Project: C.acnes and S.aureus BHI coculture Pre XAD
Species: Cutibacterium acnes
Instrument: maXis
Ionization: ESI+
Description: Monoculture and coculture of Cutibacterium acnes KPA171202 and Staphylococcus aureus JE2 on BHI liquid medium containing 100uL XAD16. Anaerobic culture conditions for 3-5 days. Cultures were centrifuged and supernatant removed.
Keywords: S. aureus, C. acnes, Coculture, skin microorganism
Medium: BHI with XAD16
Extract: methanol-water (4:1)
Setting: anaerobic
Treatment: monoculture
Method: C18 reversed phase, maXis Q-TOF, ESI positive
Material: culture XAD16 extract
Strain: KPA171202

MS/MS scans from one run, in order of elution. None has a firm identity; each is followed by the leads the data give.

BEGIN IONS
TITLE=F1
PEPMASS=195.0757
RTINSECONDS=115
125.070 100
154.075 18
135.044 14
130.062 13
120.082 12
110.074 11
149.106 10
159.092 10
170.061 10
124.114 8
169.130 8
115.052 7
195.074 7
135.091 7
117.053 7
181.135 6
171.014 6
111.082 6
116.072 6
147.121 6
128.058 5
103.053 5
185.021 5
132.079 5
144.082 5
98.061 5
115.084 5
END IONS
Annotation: Ion formula C9H11N2O3+; adduct and structure open. This scan alone may not settle the call. Confidence 0.95.
Peak formulas, by exact mass: 98.061: C5H8NO+ (C4H3NO2 lost) | 120.082: C8H10N+ (CHNO3 lost) | 125.070: C6H9N2O+ (C3H2O2 lost) | 135.044: C8H7O2+ (CH4N2O lost) | 154.075: C7H10N2O2+• | 195.074: precursor

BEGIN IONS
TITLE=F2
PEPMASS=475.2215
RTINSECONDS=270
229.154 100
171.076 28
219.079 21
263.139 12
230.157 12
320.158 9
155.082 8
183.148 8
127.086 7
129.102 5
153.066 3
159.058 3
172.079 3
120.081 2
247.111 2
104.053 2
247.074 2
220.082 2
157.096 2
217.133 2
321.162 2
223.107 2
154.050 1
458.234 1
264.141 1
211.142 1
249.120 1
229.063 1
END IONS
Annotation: Ion C20H35N4O7S+, likely [M+H]+ of C20H34N4O7S; structure open.

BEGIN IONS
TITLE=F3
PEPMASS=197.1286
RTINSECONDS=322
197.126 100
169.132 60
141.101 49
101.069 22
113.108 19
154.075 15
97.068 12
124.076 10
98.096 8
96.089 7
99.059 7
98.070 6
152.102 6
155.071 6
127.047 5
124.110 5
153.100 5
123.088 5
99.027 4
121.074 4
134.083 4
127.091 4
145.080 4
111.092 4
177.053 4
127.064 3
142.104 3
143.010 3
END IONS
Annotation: Fragments with one fitting formula: 124.076 C7H10NO+, 113.108 C6H13N2+, 111.092 C6H11N2+, 98.096 C6H12N+. Formula: undetermined. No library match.

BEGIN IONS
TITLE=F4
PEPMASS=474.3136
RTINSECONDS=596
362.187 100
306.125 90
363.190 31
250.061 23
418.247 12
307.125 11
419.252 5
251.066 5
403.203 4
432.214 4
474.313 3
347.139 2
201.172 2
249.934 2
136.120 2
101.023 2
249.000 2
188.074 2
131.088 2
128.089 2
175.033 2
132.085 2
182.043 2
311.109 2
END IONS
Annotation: Ion formula probably C28H45NO3P+. This scan alone may not settle the call. Confidence 0.77.
Peak formulas, by exact mass: 306.125: C16H21NO3P+ | 362.187: C20H29NO3P+ | 474.313: precursor
Ranked candidates for C28H44NO3P [M+H]+: CC(C)(C)c1ccc(OP(N)(=O)Oc2ccc(C(C)(C)C)cc2C(C)(C)C)c(C(C)(C)C)c1 (in silico): 0.11 | other: 0.89

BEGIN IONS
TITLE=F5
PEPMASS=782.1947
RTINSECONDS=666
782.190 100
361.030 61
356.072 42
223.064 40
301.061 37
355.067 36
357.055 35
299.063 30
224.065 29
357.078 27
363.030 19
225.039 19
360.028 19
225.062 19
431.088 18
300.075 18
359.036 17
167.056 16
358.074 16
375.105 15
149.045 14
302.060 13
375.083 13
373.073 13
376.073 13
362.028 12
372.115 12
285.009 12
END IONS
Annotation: Fragments with one fitting formula: 167.056 C6H7N4O2+, 149.045 C6H5N4O+. Formula: undetermined. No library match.

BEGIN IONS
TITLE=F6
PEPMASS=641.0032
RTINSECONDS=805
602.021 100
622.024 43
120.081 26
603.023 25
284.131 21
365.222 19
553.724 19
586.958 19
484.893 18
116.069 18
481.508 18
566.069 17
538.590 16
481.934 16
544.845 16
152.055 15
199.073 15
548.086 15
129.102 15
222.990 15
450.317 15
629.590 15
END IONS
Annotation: Fragments with one fitting formula: 129.102 C6H13N2O+, 120.081 C8H10N+. Often a marker: 120.081 (phenylalanine immonium); isomers are possible. Formula: undetermined. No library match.
